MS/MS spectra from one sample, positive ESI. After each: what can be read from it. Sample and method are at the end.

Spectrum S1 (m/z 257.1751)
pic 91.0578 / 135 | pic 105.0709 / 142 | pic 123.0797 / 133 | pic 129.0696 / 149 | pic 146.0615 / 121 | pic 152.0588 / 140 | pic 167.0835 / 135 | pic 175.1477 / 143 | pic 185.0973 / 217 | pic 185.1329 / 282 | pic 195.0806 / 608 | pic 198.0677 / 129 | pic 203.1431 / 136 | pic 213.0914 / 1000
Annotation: Tentative composition C14H25O4+. Much of the strong signal is not assigned to this ion. RT 4.2 min.

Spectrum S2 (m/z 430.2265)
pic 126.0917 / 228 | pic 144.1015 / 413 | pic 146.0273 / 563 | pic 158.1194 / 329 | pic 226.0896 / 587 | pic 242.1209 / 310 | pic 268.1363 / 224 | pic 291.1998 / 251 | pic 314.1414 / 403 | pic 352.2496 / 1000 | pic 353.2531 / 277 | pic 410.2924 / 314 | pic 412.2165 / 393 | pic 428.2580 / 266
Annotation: Tentative composition C21H36NO6S+. Confidence 0.59. RT 4.5 min.
Peaks:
- 412.2165 C21H34NO5S+ loss of H2O
- 352.2496 C20H34NO4+ loss of CH2O2S
- 291.1998 C15H31O3S+
- 268.1363 C14H22NO2S+
- 242.1209 C12H20NO2S+
- 226.0896 C11H16NO2S+
- 146.0273 C5H8NO2S+
- 144.1015 C7H14NO2+
- 126.0917 C7H12NO+

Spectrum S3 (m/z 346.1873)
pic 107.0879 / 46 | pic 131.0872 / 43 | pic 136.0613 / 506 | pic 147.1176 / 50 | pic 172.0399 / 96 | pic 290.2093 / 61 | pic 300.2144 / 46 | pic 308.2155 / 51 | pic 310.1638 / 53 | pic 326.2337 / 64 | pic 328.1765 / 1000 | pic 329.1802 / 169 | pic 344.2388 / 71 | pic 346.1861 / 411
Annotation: Neutral losses: H2O to 328.1765. Ranked ion formulas (unconfirmed): C16H28NO7+ (48% of fragment height). The first would be C16H27NO7 as [M+H]+. If C16H28NO7+: assigned ions: 328.1765 C16H26NO6+, 172.0399 C10H6NO2+, 147.1176 C11H15+, 136.0613 C4H10NO4+. RT 3.4 min.

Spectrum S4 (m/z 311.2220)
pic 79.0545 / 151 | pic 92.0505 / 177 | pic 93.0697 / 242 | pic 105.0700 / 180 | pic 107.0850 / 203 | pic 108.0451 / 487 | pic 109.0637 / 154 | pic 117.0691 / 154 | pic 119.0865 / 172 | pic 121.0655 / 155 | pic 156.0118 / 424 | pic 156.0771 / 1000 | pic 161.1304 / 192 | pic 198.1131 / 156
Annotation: Tentative composition C18H31O4+. RT 4.1 min.

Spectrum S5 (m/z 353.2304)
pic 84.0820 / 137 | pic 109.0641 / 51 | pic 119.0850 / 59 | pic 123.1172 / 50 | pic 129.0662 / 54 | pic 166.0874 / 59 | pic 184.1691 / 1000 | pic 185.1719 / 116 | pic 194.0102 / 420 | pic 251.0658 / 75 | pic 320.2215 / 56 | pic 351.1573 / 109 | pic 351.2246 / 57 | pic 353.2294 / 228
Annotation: Low-mass fragments fit 129.0662 C5H9N2O2+, 123.1172 C9H15+. RT 4.1 min.

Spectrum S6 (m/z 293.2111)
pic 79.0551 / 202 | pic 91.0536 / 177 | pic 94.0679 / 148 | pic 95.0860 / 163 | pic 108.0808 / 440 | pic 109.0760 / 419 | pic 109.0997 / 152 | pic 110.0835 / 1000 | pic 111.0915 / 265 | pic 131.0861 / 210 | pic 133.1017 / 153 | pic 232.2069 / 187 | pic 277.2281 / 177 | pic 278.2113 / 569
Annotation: Tentative composition C18H29O3+. Another ion of the same compound would help confirm this. Much of the strong signal is not assigned to this ion. RT 4.5 min.

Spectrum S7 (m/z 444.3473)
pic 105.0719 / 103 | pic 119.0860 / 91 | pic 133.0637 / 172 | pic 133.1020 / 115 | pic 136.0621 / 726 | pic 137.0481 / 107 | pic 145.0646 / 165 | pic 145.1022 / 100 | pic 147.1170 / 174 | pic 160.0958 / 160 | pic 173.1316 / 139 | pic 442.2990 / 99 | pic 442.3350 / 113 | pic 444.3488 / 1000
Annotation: Tentative composition C28H46NO3+. RT 4.4 min.

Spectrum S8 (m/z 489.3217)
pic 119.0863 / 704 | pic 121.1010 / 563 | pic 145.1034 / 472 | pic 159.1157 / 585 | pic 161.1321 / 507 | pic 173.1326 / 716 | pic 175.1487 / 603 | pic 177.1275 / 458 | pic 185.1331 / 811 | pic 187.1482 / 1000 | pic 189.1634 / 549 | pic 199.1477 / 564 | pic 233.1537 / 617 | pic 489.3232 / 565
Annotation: Likely formula C29H44O6 ([M+H]+, ion C29H45O6+). Confidence 0.72. RT 4.9 min.
Chance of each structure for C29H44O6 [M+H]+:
- CC1(C)CCC2(C(=O)O)CCC3=C(CCC4C3(C)CCC3C4(C)CC(O)C(O)C3(C)C(=O)O)C2C1 (0.29)
- not listed (0.71)
Peaks:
- 489.3232 precursor
- 233.1537 C15H21O2+
- 199.1477 C15H19+
- 189.1634 C14H21+
- 187.1482 C14H19+
- 185.1331 C14H17+
- 177.1275 C12H17O+
- 175.1487 C13H19+
- 173.1326 C13H17+
- 161.1321 C12H17+
- 121.1010 C9H13+
- 119.0863 C9H11+

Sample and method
Species: Ceratotherium simum simum
MS platform: maXis
Preparation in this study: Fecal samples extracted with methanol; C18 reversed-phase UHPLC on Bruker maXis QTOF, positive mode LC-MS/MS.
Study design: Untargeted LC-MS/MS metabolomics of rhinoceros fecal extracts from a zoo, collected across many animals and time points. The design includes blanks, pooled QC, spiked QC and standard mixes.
Extract: methanol
Method: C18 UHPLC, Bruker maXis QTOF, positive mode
Material: feces
Project: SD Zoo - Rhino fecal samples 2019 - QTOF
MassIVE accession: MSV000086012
